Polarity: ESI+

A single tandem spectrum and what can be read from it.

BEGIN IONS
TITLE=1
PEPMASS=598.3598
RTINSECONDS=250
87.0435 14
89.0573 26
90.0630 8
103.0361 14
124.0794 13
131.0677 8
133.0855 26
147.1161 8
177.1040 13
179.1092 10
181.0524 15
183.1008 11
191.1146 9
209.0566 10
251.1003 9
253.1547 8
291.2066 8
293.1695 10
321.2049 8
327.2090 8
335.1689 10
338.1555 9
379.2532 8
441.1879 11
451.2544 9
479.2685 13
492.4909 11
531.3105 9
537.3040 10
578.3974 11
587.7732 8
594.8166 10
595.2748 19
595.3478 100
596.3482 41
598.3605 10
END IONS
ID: Ion formula probably C31H52NO10+. This spectrum alone may not be enough to confirm it. Some main peaks are unassigned, so the spectrum may be mixed.
